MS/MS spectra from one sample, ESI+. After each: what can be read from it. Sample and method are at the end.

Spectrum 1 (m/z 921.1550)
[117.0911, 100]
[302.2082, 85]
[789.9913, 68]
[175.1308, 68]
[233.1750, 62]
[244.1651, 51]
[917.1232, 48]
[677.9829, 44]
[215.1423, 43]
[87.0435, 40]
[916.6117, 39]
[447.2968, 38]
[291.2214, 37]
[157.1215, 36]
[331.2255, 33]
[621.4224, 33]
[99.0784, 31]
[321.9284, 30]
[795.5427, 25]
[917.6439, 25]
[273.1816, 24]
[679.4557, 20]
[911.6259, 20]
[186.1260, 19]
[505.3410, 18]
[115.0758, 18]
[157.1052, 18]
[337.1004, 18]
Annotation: Low-mass fragments fit 117.0911 C6H13O2+, 115.0758 C6H11O2+, 87.0435 C4H7O2+. Formula: undetermined. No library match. RT 9.5 min.

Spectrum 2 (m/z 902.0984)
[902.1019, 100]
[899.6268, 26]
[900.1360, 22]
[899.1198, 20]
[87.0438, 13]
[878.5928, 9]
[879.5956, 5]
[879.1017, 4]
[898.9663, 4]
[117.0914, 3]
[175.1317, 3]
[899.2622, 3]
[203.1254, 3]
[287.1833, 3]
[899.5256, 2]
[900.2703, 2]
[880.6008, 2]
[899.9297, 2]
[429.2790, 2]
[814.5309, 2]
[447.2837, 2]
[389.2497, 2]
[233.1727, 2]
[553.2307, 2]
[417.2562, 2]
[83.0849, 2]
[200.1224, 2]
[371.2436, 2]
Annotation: Low-mass fragments fit 117.0914 C6H13O2+, 87.0438 C4H7O2+, 83.0849 C6H11+. Formula: undetermined. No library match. RT 9.5 min.

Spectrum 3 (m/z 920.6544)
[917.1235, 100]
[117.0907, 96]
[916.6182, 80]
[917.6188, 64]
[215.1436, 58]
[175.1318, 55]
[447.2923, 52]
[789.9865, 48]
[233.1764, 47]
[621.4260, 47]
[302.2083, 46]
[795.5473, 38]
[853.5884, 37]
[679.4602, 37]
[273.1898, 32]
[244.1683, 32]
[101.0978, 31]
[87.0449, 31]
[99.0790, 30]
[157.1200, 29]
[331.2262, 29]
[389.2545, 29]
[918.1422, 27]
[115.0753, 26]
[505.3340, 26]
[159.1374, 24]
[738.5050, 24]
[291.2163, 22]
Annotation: Low-mass fragments fit 117.0907 C6H13O2+, 115.0753 C6H11O2+. Formula: undetermined. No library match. RT 9.5 min.

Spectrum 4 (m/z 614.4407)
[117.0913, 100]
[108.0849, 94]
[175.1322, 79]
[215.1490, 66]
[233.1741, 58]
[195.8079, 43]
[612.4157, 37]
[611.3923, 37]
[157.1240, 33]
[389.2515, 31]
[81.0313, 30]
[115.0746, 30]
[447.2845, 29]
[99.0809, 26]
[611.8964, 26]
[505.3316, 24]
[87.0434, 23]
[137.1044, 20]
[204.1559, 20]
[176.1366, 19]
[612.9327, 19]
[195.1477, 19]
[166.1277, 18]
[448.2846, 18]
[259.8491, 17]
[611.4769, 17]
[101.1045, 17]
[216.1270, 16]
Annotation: Low-mass fragments fit 117.0913 C6H13O2+, 99.0809 C6H11O+, 87.0434 C4H7O2+. Formula: undetermined. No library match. RT 9.6 min.

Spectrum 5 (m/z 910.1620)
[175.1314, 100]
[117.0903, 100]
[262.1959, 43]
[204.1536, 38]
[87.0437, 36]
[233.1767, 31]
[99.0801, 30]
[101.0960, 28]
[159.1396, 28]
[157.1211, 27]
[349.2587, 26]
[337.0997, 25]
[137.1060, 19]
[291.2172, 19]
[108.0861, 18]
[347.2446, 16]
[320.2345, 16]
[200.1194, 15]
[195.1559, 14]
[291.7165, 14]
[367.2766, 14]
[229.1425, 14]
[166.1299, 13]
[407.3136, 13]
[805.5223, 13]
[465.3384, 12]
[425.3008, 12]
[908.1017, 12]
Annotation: Low-mass fragments fit 137.1060 C8H13N2+, 101.0960 C6H13O+, 87.0437 C4H7O2+. Formula: undetermined. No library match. RT 9.6 min.

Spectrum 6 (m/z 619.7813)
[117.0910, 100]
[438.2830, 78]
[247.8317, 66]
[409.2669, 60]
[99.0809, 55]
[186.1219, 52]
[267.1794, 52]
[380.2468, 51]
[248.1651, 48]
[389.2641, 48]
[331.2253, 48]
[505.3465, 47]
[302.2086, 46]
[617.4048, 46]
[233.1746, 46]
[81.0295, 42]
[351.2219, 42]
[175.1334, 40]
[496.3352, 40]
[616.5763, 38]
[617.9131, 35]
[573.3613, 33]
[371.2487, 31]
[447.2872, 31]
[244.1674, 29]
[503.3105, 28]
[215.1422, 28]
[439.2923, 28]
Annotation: Low-mass fragments fit 117.0910 C6H13O2+, 99.0809 C6H11O+. Formula: undetermined. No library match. RT 9.6 min.

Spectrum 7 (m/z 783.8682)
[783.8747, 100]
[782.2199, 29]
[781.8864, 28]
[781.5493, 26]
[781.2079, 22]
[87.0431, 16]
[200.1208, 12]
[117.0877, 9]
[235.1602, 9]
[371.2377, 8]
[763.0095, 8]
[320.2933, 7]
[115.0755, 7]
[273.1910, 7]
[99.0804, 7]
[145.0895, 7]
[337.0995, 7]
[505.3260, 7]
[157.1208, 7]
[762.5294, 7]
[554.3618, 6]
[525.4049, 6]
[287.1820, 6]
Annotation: Low-mass fragments fit 115.0755 C6H11O2+, 99.0804 C6H11O+, 87.0431 C4H7O2+. Formula: undetermined. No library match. RT 9.6 min.

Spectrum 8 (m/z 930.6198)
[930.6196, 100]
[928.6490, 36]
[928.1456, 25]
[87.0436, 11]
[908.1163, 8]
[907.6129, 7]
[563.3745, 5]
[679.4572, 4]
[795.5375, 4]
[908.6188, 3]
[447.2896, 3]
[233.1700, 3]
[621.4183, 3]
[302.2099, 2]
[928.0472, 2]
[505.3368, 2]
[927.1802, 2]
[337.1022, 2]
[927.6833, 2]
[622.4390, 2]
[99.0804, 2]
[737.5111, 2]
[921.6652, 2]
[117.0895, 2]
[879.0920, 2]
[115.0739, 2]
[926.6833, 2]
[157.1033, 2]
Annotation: Low-mass fragments fit 99.0804 C6H11O+, 87.0436 C4H7O2+. Formula: undetermined. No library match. RT 9.7 min.

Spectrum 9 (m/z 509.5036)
[282.2793, 100] <C18H36NO+>
[509.5021, 69] <precursor>
[254.2483, 62] <C16H32NO+>
[142.9384, 23]
[281.2957, 23]
[271.2737, 20] <C16H35N2O+>
[283.2832, 16]
[299.3074, 14]
[255.2483, 12]
[272.2797, 9]
[226.2095, 9]
[253.2644, 9]
[300.3093, 8]
[160.9497, 8]
[507.3340, 7]
[310.3103, 6] <C20H40NO+ (C12H25NO lost)>
[491.2083, 5]
[142.9120, 5]
[440.2331, 4]
[489.8184, 4]
[227.1345, 4]
[229.1487, 4]
[396.9257, 4]
[83.0934, 3]
[351.2840, 3]
[274.2104, 3]
[506.5367, 3]
[236.0355, 3]
Annotation: Ion formula probably C32H65N2O2+. Estimated probability 0.58. RT 9.7 min.
Ranked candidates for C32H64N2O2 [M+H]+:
- N-[2-(tetradecanoylamino)ethyl]hexadecanamide, CCCCCCCCCCCCCCCC(=O)NCCNC(=O)CCCCCCCCCCCCC, p=0.14
- N-[4-(tetradecanoylamino)butyl]tetradecanamide, CCCCCCCCCCCCCC(=O)NCCCCNC(=O)CCCCCCCCCCCCC, p=0.05
- none of these, p=0.81

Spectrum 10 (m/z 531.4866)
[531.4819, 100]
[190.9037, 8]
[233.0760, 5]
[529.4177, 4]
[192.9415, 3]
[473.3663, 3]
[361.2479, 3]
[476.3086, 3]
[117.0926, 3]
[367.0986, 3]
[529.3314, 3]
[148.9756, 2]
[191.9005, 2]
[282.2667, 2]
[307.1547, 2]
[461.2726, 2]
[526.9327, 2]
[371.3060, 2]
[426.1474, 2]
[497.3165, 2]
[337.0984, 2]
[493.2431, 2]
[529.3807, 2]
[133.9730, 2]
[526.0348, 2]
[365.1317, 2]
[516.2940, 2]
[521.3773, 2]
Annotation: Ion formula probably C32H64N2NaO2+. Another ion of the same compound would help confirm this. RT 9.7 min.

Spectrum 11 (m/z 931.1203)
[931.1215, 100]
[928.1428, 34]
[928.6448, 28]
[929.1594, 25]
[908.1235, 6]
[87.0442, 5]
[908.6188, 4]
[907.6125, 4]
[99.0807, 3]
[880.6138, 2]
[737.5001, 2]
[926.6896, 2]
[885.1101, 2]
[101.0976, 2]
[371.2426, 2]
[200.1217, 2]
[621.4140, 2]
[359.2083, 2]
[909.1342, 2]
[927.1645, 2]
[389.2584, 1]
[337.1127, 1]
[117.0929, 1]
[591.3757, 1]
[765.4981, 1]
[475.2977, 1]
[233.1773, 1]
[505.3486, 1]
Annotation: Low-mass fragments fit 99.0807 C6H11O+, 87.0442 C4H7O2+. Formula: undetermined. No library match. RT 9.7 min.

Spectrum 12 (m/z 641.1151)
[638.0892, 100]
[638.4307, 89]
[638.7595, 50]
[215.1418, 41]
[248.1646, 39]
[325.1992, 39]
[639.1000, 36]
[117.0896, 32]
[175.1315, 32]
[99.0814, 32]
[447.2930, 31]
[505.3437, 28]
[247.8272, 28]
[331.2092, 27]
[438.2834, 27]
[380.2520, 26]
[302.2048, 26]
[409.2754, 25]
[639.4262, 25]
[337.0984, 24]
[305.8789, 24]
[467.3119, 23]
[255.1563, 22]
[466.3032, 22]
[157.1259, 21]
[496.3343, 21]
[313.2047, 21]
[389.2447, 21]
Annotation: Ion formula probably C30H25O16+. A better scan would help confirm this. Much of the strong signal is not assigned to this ion. RT 9.7 min.

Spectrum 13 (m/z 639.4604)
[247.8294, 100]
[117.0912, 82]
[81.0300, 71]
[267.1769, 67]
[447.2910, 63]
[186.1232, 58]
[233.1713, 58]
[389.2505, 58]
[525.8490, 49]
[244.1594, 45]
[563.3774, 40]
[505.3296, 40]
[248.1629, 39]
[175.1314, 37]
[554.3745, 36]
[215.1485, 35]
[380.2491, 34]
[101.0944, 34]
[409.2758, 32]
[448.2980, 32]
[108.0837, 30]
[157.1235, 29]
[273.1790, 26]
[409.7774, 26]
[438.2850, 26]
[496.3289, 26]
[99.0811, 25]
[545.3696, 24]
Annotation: Low-mass fragments fit 117.0912 C6H13O2+. Formula: undetermined. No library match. RT 9.8 min.

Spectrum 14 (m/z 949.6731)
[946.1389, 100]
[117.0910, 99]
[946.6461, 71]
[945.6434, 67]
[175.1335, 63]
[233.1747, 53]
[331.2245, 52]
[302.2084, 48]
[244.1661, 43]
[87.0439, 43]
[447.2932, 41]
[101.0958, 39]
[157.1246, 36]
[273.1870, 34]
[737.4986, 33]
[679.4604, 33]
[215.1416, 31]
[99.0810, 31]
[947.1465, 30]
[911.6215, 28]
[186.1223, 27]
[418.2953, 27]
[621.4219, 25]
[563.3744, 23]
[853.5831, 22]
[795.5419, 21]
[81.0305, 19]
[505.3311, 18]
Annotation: Low-mass fragments fit 117.0910 C6H13O2+, 99.0810 C6H11O+, 87.0439 C4H7O2+. Formula: undetermined. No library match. RT 9.8 min.

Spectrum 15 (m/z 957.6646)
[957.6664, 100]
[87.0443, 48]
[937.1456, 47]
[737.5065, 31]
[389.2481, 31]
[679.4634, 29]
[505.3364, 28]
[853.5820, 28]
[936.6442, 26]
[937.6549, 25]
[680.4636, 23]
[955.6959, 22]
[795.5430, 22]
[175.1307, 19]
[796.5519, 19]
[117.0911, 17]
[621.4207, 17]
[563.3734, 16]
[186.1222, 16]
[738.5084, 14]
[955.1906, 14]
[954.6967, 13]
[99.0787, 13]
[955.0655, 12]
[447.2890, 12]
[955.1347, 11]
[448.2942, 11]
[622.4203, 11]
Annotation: Neutral losses: HF to 937.6549. Low-mass fragments fit 117.0911 C6H13O2+, 87.0443 C4H7O2+. Formula: undetermined. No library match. RT 9.9 min.

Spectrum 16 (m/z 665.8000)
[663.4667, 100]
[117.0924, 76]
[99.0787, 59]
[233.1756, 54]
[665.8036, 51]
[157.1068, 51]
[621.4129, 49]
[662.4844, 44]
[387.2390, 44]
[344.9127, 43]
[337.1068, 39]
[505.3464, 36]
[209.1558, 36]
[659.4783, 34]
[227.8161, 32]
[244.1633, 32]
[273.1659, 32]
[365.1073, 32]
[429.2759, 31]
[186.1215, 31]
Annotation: Likely inorganic or metal-containing ion. A better scan would help confirm this. Estimated probability 0.78. RT 9.9 min.

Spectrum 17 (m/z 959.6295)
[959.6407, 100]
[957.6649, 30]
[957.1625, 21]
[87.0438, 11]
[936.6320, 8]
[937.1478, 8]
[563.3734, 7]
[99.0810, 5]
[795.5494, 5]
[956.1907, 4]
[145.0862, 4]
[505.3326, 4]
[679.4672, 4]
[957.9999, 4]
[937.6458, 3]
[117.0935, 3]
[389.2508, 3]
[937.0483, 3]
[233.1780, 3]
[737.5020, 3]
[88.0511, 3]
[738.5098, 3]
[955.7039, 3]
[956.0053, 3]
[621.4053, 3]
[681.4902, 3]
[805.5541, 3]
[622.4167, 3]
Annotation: Low-mass fragments fit 145.0862 C7H13O3+, 87.0438 C4H7O2+. Formula: undetermined. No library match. RT 9.9 min.

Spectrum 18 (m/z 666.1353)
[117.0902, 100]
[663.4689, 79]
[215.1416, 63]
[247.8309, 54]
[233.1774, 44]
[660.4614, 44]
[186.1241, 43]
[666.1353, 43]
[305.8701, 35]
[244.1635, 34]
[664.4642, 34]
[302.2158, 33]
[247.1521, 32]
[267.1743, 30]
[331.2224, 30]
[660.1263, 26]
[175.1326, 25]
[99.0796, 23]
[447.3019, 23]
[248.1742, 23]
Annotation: Ion formula probably C21H30N7O14P2+. A better scan would help confirm this. RT 9.9 min.

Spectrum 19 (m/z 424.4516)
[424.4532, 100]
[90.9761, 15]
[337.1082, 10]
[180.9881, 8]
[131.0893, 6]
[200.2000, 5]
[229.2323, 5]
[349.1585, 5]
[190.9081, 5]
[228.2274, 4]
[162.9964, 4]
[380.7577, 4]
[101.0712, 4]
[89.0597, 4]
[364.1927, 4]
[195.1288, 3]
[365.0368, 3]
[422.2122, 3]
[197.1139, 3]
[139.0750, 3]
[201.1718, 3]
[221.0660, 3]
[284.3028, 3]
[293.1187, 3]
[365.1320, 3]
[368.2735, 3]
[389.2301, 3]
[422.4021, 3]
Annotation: Low-mass fragments fit 101.0712 C4H9N2O+, 89.0597 C4H9O2+. Formula: undetermined. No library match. RT 9.9 min.

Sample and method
Organism or sample type: Homo sapiens
Mass spectrometer: maXis
Sample metadata: material: feces
Title: Danone fermentation study
